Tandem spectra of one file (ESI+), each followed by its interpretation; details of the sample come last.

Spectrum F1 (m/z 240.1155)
53.0393:7[C4H5+ (loss of C9H14ClNO)] 59.0498:8[C3H7O+ (loss of C10H12ClN)] 81.0339:8[C5H5O+ (loss of C8H14ClN)] 81.0702:3 95.0494:14[C6H7O+ (loss of C7H12ClN)] 95.0859:5[C7H11+ (loss of C6H8ClNO)] 105.0338:100[C7H5O+ (loss of C6H14ClN)] 106.0372:16 150.9839:8 163.0751:4 164.0788:16 212.9851:5 222.1499:3 235.0054:8
What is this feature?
Best ion formula, uncertain: C13H19ClNO+. tR 6.6 min.

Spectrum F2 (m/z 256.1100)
55.0549:68[C4H7+] 57.0706:100[C4H9+ (loss of C9H10ClNO2)] 60.0816:35[C3H10N+ (loss of C10H9ClO2)] 67.0549:37[C5H7+ (loss of C8H12ClNO2)] 69.0705:77[C5H9+ (loss of C8H10ClNO2)] 70.0739:40 71.0863:54[C5H11+ (loss of C8H8ClNO2)] 81.0704:56[C6H9+ (loss of C7H10ClNO2)] 83.0863:48[C6H11+ (loss of C7H8ClNO2)] 95.0860:35[C7H11+ (loss of C6H8ClNO2)] 111.0444:79[C6H7O2+ (loss of C7H12ClN)] 112.0475:58 220.2136:65 238.2249:37
Annotation?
Best ion formula, uncertain: C13H19ClNO2+. A better scan would help confirm this. tR 6.6 min.

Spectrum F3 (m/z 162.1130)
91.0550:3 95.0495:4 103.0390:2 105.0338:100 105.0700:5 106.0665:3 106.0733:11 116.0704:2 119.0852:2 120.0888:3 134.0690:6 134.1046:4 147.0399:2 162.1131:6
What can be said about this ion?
Best ion formula, uncertain: C7H16NO3+. Much of the strong signal is not assigned to this ion. tR 6.6 min.

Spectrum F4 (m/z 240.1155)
53.0394:4[C4H5+ (loss of C9H14ClNO)] 59.0499:9[C3H7O+ (loss of C10H12ClN)] 67.0549:4 81.0340:7[C5H5O+ (loss of C8H14ClN)] 95.0495:14[C6H7O+ (loss of C7H12ClN)] 95.0859:5[C7H11+ (loss of C6H8ClNO)] 105.0338:100[C7H5O+ (loss of C6H14ClN)] 106.0372:19 150.9836:7 163.0755:5 164.0789:13 212.9843:5 222.1489:4 235.0047:6
Annotation?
Best ion formula, uncertain: C13H19ClNO+. tR 6.6 min.

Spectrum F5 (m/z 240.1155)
55.0549:7[C4H7+ (loss of C9H12ClNO)] 57.0705:9[C4H9+ (loss of C9H10ClNO)] 59.0498:22[C3H7O+ (loss of C10H12ClN)] 67.0549:12[C5H7+ (loss of C8H12ClNO)] 69.0704:12[C5H9+ (loss of C8H10ClNO)] 81.0705:10[C6H9+ (loss of C7H10ClNO)] 95.0500:10[C6H7O+ (loss of C7H12ClN)] 95.0860:9[C7H11+ (loss of C6H8ClNO)] 96.0891:9 105.0338:100[C7H5O+ (loss of C6H14ClN)] 106.0371:53 163.0753:16 164.0788:46 222.1498:11
What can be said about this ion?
Best ion formula, uncertain: C13H19ClNO+. A better scan would help confirm this. tR 6.6 min.

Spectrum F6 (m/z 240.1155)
53.0393:5[C4H5+ (loss of C9H14ClNO)] 59.0498:10[C3H7O+ (loss of C10H12ClN)] 60.0532:3 81.0341:9[C5H5O+ (loss of C8H14ClN)] 95.0494:13[C6H7O+ (loss of C7H12ClN)] 105.0338:100[C7H5O+ (loss of C6H14ClN)] 106.0371:18 150.9839:7 163.0753:4 164.0786:15 182.9738:4 212.9840:4 222.1479:4 235.0041:9
Annotation?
Best ion formula, uncertain: C13H19ClNO+. tR 6.7 min.

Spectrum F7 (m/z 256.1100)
55.0549:58[C4H7+] 57.0706:78[C4H9+ (loss of C9H10ClNO2)] 67.0550:46[C5H7+ (loss of C8H12ClNO2)] 69.0705:91[C5H9+ (loss of C8H10ClNO2)] 70.0975:40 71.0861:47[C5H11+ (loss of C8H8ClNO2)] 83.0861:45[C6H11+ (loss of C7H8ClNO2)] 84.0893:39 93.0704:42[C7H9+ (loss of C6H10ClNO2)] 97.1016:39[C7H13+ (loss of C6H6ClNO2)] 111.0442:100[C6H7O2+ (loss of C7H12ClN)] 112.0476:64 220.2138:75 238.2243:39
Identity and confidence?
Likely formula C13H18ClNO2 ([M+H]+, ion C13H19ClNO2+). A better scan would help confirm this. tR 6.6 min.

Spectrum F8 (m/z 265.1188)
67.0548:37[C5H7+ (loss of C8H10N2O4)] 69.0704:26[C5H9+ (loss of C8H8N2O4)] 79.0547:25[C6H7+ (loss of C7H10N2O4)] 81.0703:53[C6H9+ (loss of C7H8N2O4)] 93.0704:42[C7H9+ (loss of C6H8N2O4)] 95.0495:28[C6H7O+ (loss of C7H10N2O3)] 95.0860:44[C7H11+ (loss of C6H6N2O4)] 99.0444:33[C5H7O2+ (loss of C8H10N2O2)] 105.0701:33[C8H9+ (loss of C5H8N2O4)] 107.0857:27[C8H11+ (loss of C5H6N2O4)] 109.1014:27[C8H13+ (loss of C5H4N2O4)] 119.0857:29[C9H11+ (loss of C4H6N2O4)] 151.1117:100[C10H15O+ (loss of C3H2N2O3)] 247.1327:29
Identity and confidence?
Ion formula C13H17N2O4+; adduct and structure open. A better scan would help confirm this. tR 6.6 min.

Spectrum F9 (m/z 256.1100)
55.0550:85[C4H7+] 57.0707:100[C4H9+ (loss of C9H10ClNO2)] 60.0814:61[C3H10N+ (loss of C10H9ClO2)] 67.0548:53[C5H7+ (loss of C8H12ClNO2)] 69.0705:78[C5H9+ (loss of C8H10ClNO2)] 70.0974:68 71.0862:41[C5H11+ (loss of C8H8ClNO2)] 81.0703:42[C6H9+ (loss of C7H10ClNO2)] 83.0860:64[C6H11+ (loss of C7H8ClNO2)] 95.0857:48[C7H11+ (loss of C6H8ClNO2)] 111.0441:58[C6H7O2+ (loss of C7H12ClN)] 220.2138:66 238.1874:44 238.2246:53
Best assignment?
Likely formula C13H18ClNO2 ([M+H]+, ion C13H19ClNO2+). A better scan would help confirm this. tR 6.6 min.

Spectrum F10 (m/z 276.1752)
55.0549:24[C4H7+] 67.0550:28[C5H7+] 69.0705:25[C5H9+] 79.0547:38[C6H7+ (loss of C14H15N)] 105.0705:35[C8H9+ (loss of C12H13N)] 119.0855:23[C9H11+ (loss of C11H11N)] 193.1220:23 248.2006:100 258.1906:36
Best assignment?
Best ion formula, uncertain: C20H22N+. tR 6.6 min.

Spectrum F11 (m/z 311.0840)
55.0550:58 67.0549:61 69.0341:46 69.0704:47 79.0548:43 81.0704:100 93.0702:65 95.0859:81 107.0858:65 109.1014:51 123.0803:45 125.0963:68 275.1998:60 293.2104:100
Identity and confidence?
Low-mass fragments fit 109.1014 C8H13+, 107.0858 C8H11+, 95.0859 C7H11+, 93.0702 C7H9+, 81.0704 C6H9+, 79.0548 C6H7+, 69.0704 C5H9+, 69.0341 C4H5O+, 67.0549 C5H7+, 55.0550 C4H7+. tR 6.6 min.

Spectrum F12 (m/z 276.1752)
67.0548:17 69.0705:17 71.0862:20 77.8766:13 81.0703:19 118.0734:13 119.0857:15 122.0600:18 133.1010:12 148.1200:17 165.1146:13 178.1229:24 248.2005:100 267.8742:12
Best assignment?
Best ion formula, uncertain: C20H22N+. A better scan would help confirm this. tR 6.6 min.

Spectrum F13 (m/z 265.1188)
57.0706:40[C4H9+] 67.0549:59[C5H7+ (loss of C8H10N2O4)] 81.0704:89[C6H9+ (loss of C7H8N2O4)] 93.0703:73[C7H9+ (loss of C6H8N2O4)] 95.0495:40[C6H7O+ (loss of C7H10N2O3)] 95.0859:100[C7H11+ (loss of C6H6N2O4)] 99.0444:50[C5H7O2+ (loss of C8H10N2O2)] 105.0702:57[C8H9+ (loss of C5H8N2O4)] 107.0858:43[C8H11+ (loss of C5H6N2O4)] 119.0859:39[C9H11+ (loss of C4H6N2O4)] 121.1011:55 123.0805:39[C8H11O+ (loss of C5H6N2O3)] 160.0883:40[C11H12O+•] 247.1326:55
What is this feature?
Ion formula C13H17N2O4+; adduct and structure open. A better scan would help confirm this. tR 6.6 min.

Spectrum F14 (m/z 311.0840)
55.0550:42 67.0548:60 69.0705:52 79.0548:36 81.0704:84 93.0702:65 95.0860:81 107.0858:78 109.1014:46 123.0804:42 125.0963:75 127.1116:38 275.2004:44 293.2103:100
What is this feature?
Low-mass fragments fit 109.1014 C8H13+, 107.0858 C8H11+, 95.0860 C7H11+, 93.0702 C7H9+, 81.0704 C6H9+, 79.0548 C6H7+, 69.0705 C5H9+, 67.0548 C5H7+, 55.0550 C4H7+. tR 6.6 min.

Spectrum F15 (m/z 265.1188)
57.0706:10[C4H9+] 67.0549:13[C5H7+ (loss of C8H10N2O4)] 69.0705:7[C5H9+ (loss of C8H8N2O4)] 71.0862:7[C5H11+ (loss of C8H6N2O4)] 81.0341:11[C5H5O+ (loss of C8H12N2O3)] 81.0704:14[C6H9+ (loss of C7H8N2O4)] 91.0547:7[C7H7+ (loss of C6H10N2O4)] 93.0703:13[C7H9+ (loss of C6H8N2O4)] 95.0496:17[C6H7O+ (loss of C7H10N2O3)] 95.0860:15[C7H11+ (loss of C6H6N2O4)] 99.0444:9[C5H7O2+ (loss of C8H10N2O2)] 105.0701:7[C8H9+ (loss of C5H8N2O4)] 151.1118:100[C10H15O+ (loss of C3H2N2O3)] 247.1322:7
Which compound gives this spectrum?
Ion formula C13H17N2O4+; adduct and structure open. A better scan would help confirm this. tR 6.7 min.

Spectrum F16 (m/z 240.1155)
53.0393:7[C4H5+ (loss of C9H14ClNO)] 55.0550:4 59.0499:9[C3H7O+ (loss of C10H12ClN)] 77.0392:3 81.0341:6[C5H5O+ (loss of C8H14ClN)] 95.0495:12[C6H7O+ (loss of C7H12ClN)] 95.0860:3 105.0338:100[C7H5O+ (loss of C6H14ClN)] 106.0372:19 150.9839:5 163.0756:5 164.0787:19 212.9847:4 235.0051:9
Best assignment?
Best ion formula, uncertain: C13H19ClNO+. tR 6.7 min.

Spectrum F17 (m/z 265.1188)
67.0548:73[C5H7+ (loss of C8H10N2O4)] 69.0705:40[C5H9+ (loss of C8H8N2O4)] 79.0548:42[C6H7+ (loss of C7H10N2O4)] 81.0704:91[C6H9+ (loss of C7H8N2O4)] 85.0653:38[C5H9O+ (loss of C8H8N2O3)] 93.0703:90[C7H9+ (loss of C6H8N2O4)] 95.0495:39[C6H7O+ (loss of C7H10N2O3)] 95.0859:100[C7H11+ (loss of C6H6N2O4)] 99.0445:48[C5H7O2+ (loss of C8H10N2O2)] 105.0702:48[C8H9+ (loss of C5H8N2O4)] 107.0859:55[C8H11+ (loss of C5H6N2O4)] 109.1015:48[C8H13+ (loss of C5H4N2O4)] 121.1013:51 247.1320:42
Annotation?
Ion formula C13H17N2O4+; adduct and structure open. A better scan would help confirm this. tR 6.6 min.

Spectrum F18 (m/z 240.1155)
55.0549:15[C4H7+ (loss of C9H12ClNO)] 57.0706:16[C4H9+ (loss of C9H10ClNO)] 59.0499:31[C3H7O+ (loss of C10H12ClN)] 60.0532:16 69.0706:15[C5H9+ (loss of C8H10ClNO)] 81.0704:18[C6H9+ (loss of C7H10ClNO)] 82.0736:17 95.0497:14[C6H7O+ (loss of C7H12ClN)] 95.0858:21[C7H11+ (loss of C6H8ClNO)] 105.0338:100[C7H5O+ (loss of C6H14ClN)] 106.0372:73 163.0753:21 164.0789:80 222.1498:19
Identity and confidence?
Best ion formula, uncertain: C13H19ClNO+. A better scan would help confirm this. tR 6.6 min.

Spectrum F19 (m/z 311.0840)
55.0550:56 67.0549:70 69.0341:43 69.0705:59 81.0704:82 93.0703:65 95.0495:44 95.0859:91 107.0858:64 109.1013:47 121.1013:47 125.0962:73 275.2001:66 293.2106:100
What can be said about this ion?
Low-mass fragments fit 109.1013 C8H13+, 107.0858 C8H11+, 95.0859 C7H11+, 93.0703 C7H9+, 81.0704 C6H9+, 69.0705 C5H9+, 69.0341 C4H5O+, 67.0549 C5H7+, 55.0550 C4H7+. tR 6.6 min.

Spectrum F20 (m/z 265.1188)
55.0549:40[C4H7+] 57.0706:38[C4H9+] 67.0548:71[C5H7+ (loss of C8H10N2O4)] 69.0705:38[C5H9+ (loss of C8H8N2O4)] 79.0547:41[C6H7+ (loss of C7H10N2O4)] 81.0704:84[C6H9+ (loss of C7H8N2O4)] 93.0702:67[C7H9+ (loss of C6H8N2O4)] 95.0859:100[C7H11+ (loss of C6H6N2O4)] 99.0444:48[C5H7O2+ (loss of C8H10N2O2)] 105.0702:44[C8H9+ (loss of C5H8N2O4)] 107.0858:44[C8H11+ (loss of C5H6N2O4)] 109.1016:41[C8H13+ (loss of C5H4N2O4)] 121.1014:40 247.1325:46
What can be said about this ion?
Ion formula C13H17N2O4+; adduct and structure open. A better scan would help confirm this. tR 6.6 min.

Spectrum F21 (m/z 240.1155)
53.0394:8[C4H5+ (loss of C9H14ClNO)] 59.0498:9[C3H7O+ (loss of C10H12ClN)] 60.0532:2 81.0340:7[C5H5O+ (loss of C8H14ClN)] 81.0704:2 95.0496:10[C6H7O+ (loss of C7H12ClN)] 105.0338:100[C7H5O+ (loss of C6H14ClN)] 106.0372:17 150.9841:6 163.0750:6 164.0788:15 182.9743:3 212.9837:3 235.0046:4
Best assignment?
Best ion formula, uncertain: C13H19ClNO+. tR 6.7 min.

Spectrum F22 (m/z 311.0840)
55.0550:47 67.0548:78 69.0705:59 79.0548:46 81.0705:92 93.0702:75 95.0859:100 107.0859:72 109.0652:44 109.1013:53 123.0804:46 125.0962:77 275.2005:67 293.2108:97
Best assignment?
Low-mass fragments fit 109.1013 C8H13+, 107.0859 C8H11+, 95.0859 C7H11+, 93.0702 C7H9+, 81.0705 C6H9+, 79.0548 C6H7+, 69.0705 C5H9+, 67.0548 C5H7+, 55.0550 C4H7+. tR 6.7 min.

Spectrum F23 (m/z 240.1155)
53.0393:7[C4H5+ (loss of C9H14ClNO)] 59.0499:11[C3H7O+ (loss of C10H12ClN)] 81.0340:9[C5H5O+ (loss of C8H14ClN)] 81.0704:7[C6H9+ (loss of C7H10ClNO)] 95.0495:14[C6H7O+ (loss of C7H12ClN)] 95.0858:6[C7H11+ (loss of C6H8ClNO)] 96.0895:5 105.0338:100[C7H5O+ (loss of C6H14ClN)] 106.0371:24 150.9839:7 163.0752:7 164.0789:21 212.9846:5 235.0047:8
Annotation?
Best ion formula, uncertain: C13H19ClNO+. tR 6.6 min.

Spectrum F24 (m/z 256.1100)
55.0550:67[C4H7+] 57.0706:100[C4H9+ (loss of C9H10ClNO2)] 60.0815:99[C3H10N+ (loss of C10H9ClO2)] 67.0551:43[C5H7+ (loss of C8H12ClNO2)] 69.0704:96[C5H9+ (loss of C8H10ClNO2)] 70.0989:61 71.0860:64[C5H11+ (loss of C8H8ClNO2)] 74.0606:43[C3H8NO+ (loss of C10H11ClO)] 81.0704:70[C6H9+ (loss of C7H10ClNO2)] 83.0498:45[C5H7O+ (loss of C8H12ClNO)] 84.0894:47 95.0859:48[C7H11+ (loss of C6H8ClNO2)] 97.0649:60[C6H9O+ (loss of C7H10ClNO)] 220.2139:66
Annotation?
Likely formula C13H18ClNO2 ([M+H]+, ion C13H19ClNO2+). A better scan would help confirm this. tR 6.6 min.

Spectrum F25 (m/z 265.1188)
57.0706:6[C4H9+] 67.0549:5[C5H7+ (loss of C8H10N2O4)] 69.0705:3 71.0862:4 81.0340:12[C5H5O+ (loss of C8H12N2O3)] 81.0704:6[C6H9+ (loss of C7H8N2O4)] 85.0653:3 93.0703:5[C7H9+ (loss of C6H8N2O4)] 95.0495:13[C6H7O+ (loss of C7H10N2O3)] 95.0860:7[C7H11+ (loss of C6H6N2O4)] 99.0444:3 109.1014:3 121.1013:3 151.1118:100[C10H15O+ (loss of C3H2N2O3)]
Which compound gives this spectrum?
Ion formula C13H17N2O4+; adduct and structure open. A better scan would help confirm this. tR 6.7 min.

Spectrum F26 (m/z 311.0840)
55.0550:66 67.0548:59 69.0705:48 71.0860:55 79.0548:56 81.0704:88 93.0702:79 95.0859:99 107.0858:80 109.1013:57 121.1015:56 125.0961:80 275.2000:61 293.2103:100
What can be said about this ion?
Low-mass fragments fit 109.1013 C8H13+, 107.0858 C8H11+, 95.0859 C7H11+, 93.0702 C7H9+, 81.0704 C6H9+, 79.0548 C6H7+, 71.0860 C5H11+, 69.0705 C5H9+, 67.0548 C5H7+, 55.0550 C4H7+. tR 6.6 min.

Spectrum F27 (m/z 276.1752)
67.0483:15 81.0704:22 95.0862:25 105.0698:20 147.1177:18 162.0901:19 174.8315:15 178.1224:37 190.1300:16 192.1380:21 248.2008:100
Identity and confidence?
Best ion formula, uncertain: C20H22N+. A better scan would help confirm this. tR 6.6 min.

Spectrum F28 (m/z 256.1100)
55.0550:77[C4H7+] 57.0707:97[C4H9+ (loss of C9H10ClNO2)] 69.0705:93[C5H9+ (loss of C8H10ClNO2)] 71.0862:45[C5H11+ (loss of C8H8ClNO2)] 81.0702:69[C6H9+ (loss of C7H10ClNO2)] 83.0860:43[C6H11+ (loss of C7H8ClNO2)] 84.0893:44 93.0702:44[C7H9+ (loss of C6H10ClNO2)] 97.1014:48[C7H13+ (loss of C6H6ClNO2)] 111.0444:100[C6H7O2+ (loss of C7H12ClN)] 112.0481:71 136.1200:50 220.2142:88 238.2240:53
Best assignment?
Likely formula C13H18ClNO2 ([M+H]+, ion C13H19ClNO2+). A better scan would help confirm this. tR 6.6 min.

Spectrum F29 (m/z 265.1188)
57.0706:6[C4H9+] 67.0548:6[C5H7+ (loss of C8H10N2O4)] 69.0705:4 71.0861:4[C5H11+ (loss of C8H6N2O4)] 79.0548:3 81.0340:12[C5H5O+ (loss of C8H12N2O3)] 81.0704:6[C6H9+ (loss of C7H8N2O4)] 85.0653:4 93.0703:6[C7H9+ (loss of C6H8N2O4)] 95.0495:14[C6H7O+ (loss of C7H10N2O3)] 95.0859:8[C7H11+ (loss of C6H6N2O4)] 109.1014:4 119.0857:3 151.1117:100[C10H15O+ (loss of C3H2N2O3)]
What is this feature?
Ion formula C13H17N2O4+; adduct and structure open. A better scan would help confirm this. tR 6.7 min.

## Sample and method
Source given for the study: chemicals
MS platform: Q Exactive Plus
Preparation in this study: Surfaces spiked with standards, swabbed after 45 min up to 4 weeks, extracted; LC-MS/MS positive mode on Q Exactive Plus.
Setting: Metal surface
Dose: 1 uM
Material: carnitine
Time: 10080 min
Study: Swabbing Project Massive Documents data
Tags: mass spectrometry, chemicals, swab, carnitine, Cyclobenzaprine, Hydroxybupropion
